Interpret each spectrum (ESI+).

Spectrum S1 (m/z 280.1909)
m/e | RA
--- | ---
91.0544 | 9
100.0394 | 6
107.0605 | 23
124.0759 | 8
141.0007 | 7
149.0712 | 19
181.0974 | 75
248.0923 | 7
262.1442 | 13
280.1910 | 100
Ion formula probably C16H26NO3+. This scan alone may not settle the call. Elutes at 210 s.

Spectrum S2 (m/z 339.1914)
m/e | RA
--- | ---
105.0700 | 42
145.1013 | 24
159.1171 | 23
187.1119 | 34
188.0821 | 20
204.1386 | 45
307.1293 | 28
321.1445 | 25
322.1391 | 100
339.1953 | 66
Low-mass fragments fit 159.1171 C12H15+, 145.1013 C11H13+, 105.0700 C8H9+. Elutes at 208 s.

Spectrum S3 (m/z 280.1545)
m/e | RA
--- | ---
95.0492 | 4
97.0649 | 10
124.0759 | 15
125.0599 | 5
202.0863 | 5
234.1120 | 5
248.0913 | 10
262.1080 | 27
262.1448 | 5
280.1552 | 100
Precursor loses H2O to 262.1448, C2H6O to 234.1120. The ion is C15H22NO4+. Elutes at 180 s.

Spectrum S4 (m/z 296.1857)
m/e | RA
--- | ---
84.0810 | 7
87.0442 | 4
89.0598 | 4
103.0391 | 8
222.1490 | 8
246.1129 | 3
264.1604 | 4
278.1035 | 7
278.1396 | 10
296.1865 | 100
Precursor loses CH4O to 264.1604. Ion formula probably C16H26NO4+. Elutes at 217 s.

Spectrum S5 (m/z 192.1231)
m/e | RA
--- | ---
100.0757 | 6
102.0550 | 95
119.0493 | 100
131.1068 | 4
Ion formula probably C8H18NO4+. Elutes at 226 s.

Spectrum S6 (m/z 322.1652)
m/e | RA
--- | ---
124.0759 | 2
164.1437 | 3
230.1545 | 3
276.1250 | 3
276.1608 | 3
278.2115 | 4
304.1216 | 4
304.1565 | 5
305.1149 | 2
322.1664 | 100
Precursor loses CH2O2 to 276.1608. The ion is C17H24NO5+. This scan alone may not settle the call. Elutes at 195 s.

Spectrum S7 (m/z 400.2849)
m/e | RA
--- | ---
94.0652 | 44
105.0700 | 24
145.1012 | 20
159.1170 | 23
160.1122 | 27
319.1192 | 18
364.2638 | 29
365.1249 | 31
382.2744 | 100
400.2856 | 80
Precursor loses H2O to 382.2744, 2 H2O to 364.2638. Likely formula C25H37NO3 ([M+H]+, ion C25H38NO3+). Elutes at 245 s.

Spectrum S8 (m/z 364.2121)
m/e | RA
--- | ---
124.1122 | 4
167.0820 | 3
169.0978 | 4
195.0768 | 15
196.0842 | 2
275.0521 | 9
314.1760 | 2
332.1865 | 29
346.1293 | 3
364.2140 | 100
Precursor loses CH4O to 332.1865. Likely formula C20H29NO5 ([M+H]+, ion C20H30NO5+). Elutes at 208 s.

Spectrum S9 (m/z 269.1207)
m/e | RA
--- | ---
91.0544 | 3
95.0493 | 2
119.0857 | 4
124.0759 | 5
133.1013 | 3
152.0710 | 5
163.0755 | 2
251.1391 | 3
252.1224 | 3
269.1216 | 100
Low-mass fragments fit 133.1013 C10H13+, 119.0857 C9H11+, 95.0493 C6H7O+, 91.0544 C7H7+. Elutes at 183 s.

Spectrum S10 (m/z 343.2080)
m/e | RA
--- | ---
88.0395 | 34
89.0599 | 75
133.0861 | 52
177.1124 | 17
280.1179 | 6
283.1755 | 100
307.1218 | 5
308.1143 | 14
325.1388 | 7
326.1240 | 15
[M+NH4]+ of C13H27NO8; best candidate, uncertain: NC(=O)OCCOCCOCCOCCOCCOCCO. Likely class: Carboxylic acids and derivatives. Elutes at 194 s.
Ranked candidates for C13H27NO8 [M+NH4]+: NC(=O)OCCOCCOCCOCCOCCOCCO (0.58) | something else (0.42)

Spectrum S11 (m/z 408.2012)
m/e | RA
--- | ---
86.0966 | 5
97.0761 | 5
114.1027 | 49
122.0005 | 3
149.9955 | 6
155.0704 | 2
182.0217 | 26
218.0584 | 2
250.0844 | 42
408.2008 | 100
Low-mass fragments fit 114.1027 C5H12N3+, 97.0761 C5H9N2+, 86.0966 C5H12N+. Elutes at 249 s.

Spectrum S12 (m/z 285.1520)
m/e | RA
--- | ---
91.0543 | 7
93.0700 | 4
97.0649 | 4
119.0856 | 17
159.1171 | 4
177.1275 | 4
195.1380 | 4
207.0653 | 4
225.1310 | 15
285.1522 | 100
Precursor loses C2H4O2 to 225.1310. Ion formula probably C15H25O3S+. Elutes at 233 s.

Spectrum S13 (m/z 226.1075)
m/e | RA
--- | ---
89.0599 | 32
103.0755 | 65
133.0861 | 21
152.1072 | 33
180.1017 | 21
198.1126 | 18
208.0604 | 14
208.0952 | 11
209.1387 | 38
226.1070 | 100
Precursor loses CO to 198.1126, CH2O2 to 180.1017, C2H2O3 to 152.1072. Likely formula C11H15NO4 ([M+H]+, ion C11H16NO4+). Elutes at 169 s.

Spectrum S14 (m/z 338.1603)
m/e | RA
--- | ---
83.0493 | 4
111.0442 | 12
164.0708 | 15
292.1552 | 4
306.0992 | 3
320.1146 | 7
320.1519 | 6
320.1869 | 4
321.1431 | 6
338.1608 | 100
Precursor loses CH2O2 to 292.1552. Low-mass fragments fit 111.0442 C6H7O2+, 83.0493 C5H7O+. Elutes at 202 s.

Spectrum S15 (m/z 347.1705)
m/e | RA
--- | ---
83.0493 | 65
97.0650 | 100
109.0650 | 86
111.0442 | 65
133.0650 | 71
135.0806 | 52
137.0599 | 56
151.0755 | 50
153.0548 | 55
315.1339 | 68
Low-mass fragments fit 137.0599 C8H9O2+, 111.0442 C6H7O2+, 109.0650 C7H9O+, 97.0650 C6H9O+, 83.0493 C5H7O+. Candidate ion formulas, none certain: C16H27O8+, score 0.76. If right, neutral C16H26O8, [M+H]+. Elutes at 195 s.

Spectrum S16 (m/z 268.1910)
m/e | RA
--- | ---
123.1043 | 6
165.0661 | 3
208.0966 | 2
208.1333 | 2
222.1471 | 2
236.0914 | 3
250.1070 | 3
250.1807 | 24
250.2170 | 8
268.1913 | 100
Precursor loses H2O to 250.1807. Likely formula C15H25NO3 ([M+H]+, ion C15H26NO3+). Elutes at 200 s.

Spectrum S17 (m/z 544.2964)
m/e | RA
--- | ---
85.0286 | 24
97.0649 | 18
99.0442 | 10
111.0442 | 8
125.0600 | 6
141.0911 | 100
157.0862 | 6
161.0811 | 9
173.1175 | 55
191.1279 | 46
Ion formula probably C23H46NO13+. Elutes at 247 s.

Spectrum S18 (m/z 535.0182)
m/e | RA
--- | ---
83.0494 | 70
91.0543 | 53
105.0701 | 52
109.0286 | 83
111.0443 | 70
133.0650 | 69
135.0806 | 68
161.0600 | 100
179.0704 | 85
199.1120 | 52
Low-mass fragments fit 135.0806 C9H11O+, 111.0443 C6H7O2+, 109.0286 C6H5O2+, 91.0543 C7H7+, 83.0494 C5H7O+. Elutes at 248 s.

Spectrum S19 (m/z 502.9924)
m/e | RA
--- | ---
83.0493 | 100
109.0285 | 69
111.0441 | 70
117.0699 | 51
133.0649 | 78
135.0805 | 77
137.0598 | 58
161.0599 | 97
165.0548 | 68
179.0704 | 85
Low-mass fragments fit 137.0598 C8H9O2+, 135.0805 C9H11O+, 111.0441 C6H7O2+, 109.0285 C6H5O2+, 83.0493 C5H7O+. Elutes at 238 s.

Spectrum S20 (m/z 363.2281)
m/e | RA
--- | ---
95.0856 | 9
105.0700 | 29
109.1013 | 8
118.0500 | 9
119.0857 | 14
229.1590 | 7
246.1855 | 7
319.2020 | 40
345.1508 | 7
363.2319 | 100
Ion formula probably C20H31N2O4+. Elutes at 245 s.

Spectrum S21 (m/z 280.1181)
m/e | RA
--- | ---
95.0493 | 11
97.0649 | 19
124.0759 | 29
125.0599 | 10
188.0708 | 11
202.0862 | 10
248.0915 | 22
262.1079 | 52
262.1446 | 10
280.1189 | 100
Probably not a sample metabolite as such: calcium adduct ion, CaC11H23NO3Na+. Elutes at 179 s.

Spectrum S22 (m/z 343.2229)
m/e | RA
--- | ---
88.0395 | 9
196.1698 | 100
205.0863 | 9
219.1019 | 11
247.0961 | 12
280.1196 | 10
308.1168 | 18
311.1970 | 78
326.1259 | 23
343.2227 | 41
Precursor loses CH4O to 311.1970. Likely formula C17H30N2O5 ([M+H]+, ion C17H31N2O5+). This scan alone may not settle the call. Elutes at 252 s.

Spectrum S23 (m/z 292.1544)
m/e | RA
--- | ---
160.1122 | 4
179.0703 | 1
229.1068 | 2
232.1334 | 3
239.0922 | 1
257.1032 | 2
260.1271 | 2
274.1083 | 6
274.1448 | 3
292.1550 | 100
Precursor loses H2O to 274.1448, C2H4O2 to 232.1334, C5H8O4 to 160.1122. Ion formula probably C16H22NO4+. Elutes at 224 s.

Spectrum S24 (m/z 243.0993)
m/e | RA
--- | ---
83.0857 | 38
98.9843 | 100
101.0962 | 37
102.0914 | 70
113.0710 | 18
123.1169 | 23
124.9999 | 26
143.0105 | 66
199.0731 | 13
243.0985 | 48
[M+H]+ of C8H19O6P; best candidate, uncertain: 2-butoxyethyl 2-hydroxyethyl hydrogen phosphate, CCCCOCCOP(=O)(O)OCCO. Likely class: Organic phosphoric acids and derivatives. Elutes at 189 s.
Ranked candidates for C8H19O6P [M+H]+: 2-butoxyethyl 2-hydroxyethyl hydrogen phosphate, CCCCOCCOP(=O)(O)OCCO (0.62) | something else (0.38)

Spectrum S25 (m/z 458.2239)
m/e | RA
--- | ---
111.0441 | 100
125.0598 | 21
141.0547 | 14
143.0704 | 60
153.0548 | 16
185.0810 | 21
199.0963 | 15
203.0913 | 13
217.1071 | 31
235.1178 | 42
Low-mass fragments fit 153.0548 C8H9O3+, 143.0704 C7H11O3+, 141.0547 C7H9O3+, 125.0598 C7H9O2+, 111.0441 C6H7O2+. Candidate ion formulas, none certain: C18H36NO12+, score 0.80. If right, neutral C18H32O12, [M+NH4]+. Elutes at 176 s.

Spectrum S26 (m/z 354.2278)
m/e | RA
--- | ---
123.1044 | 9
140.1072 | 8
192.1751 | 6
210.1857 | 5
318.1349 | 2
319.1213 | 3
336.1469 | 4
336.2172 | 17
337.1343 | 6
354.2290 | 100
Precursor loses H2O to 336.2172, C6H10O5 to 192.1751. Ion formula probably C19H32NO5+. Elutes at 212 s.

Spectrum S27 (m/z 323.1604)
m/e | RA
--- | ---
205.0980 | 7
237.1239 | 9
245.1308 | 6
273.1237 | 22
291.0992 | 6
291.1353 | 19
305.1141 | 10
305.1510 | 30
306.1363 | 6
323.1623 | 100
Precursor loses H2O to 305.1510, CH4O to 291.1353. Ion formula probably C16H23N2O5+. Elutes at 210 s.

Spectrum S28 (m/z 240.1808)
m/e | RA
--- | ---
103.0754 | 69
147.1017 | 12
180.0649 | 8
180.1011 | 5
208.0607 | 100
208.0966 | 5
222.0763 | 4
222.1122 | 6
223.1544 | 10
The ion is C10H26NO5+. This scan alone may not settle the call. Elutes at 229 s.

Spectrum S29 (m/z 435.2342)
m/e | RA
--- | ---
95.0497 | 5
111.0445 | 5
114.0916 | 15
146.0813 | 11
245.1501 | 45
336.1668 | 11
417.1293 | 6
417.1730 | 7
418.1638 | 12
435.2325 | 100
Low-mass fragments fit 146.0813 C6H12NO3+, 114.0916 C6H12NO+, 111.0445 C6H7O2+, 95.0497 C6H7O+. Candidate ion formulas, none certain: C19H35N2O9+, score 0.17. Elutes at 164 s.

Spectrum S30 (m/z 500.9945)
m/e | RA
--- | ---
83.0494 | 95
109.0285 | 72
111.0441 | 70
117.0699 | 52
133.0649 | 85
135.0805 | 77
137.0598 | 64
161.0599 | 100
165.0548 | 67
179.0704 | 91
Low-mass fragments fit 137.0598 C8H9O2+, 135.0805 C9H11O+, 111.0441 C6H7O2+, 109.0285 C6H5O2+, 83.0494 C5H7O+. Candidate ion formulas, none certain: C24H15BrNaO6+, score 0.13. Elutes at 238 s.

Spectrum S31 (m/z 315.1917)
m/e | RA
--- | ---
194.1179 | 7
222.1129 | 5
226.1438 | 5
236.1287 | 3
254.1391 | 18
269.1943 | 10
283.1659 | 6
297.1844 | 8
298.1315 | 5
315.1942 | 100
Precursor loses CH4O to 283.1659. Elutes at 192 s.

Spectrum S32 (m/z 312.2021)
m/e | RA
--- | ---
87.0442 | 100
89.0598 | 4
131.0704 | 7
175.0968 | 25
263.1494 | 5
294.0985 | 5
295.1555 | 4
Likely formula C13H26O7 ([M+NH4]+, ion C13H30NO7+). This scan alone may not settle the call. Elutes at 242 s.

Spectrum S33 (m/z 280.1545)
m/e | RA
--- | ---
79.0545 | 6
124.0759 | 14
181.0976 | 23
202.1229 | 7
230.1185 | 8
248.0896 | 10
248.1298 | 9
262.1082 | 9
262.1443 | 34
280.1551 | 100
Precursor loses H2O to 262.1443. Ion formula probably C15H22NO4+. Elutes at 215 s.

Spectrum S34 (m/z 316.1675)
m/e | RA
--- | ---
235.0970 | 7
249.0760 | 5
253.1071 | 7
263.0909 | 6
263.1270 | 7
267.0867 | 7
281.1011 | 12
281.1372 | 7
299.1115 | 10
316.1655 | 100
Probably not a sample metabolite as such: calcium adduct ion, CaC13H28N2O4+. Elutes at 246 s.

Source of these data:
Mass spectrometer: Q Exactive
Study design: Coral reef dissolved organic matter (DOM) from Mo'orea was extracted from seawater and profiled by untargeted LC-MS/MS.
Run type: standard
Method: Q Exactive LC-MS/MS, PPL extract
Dataset: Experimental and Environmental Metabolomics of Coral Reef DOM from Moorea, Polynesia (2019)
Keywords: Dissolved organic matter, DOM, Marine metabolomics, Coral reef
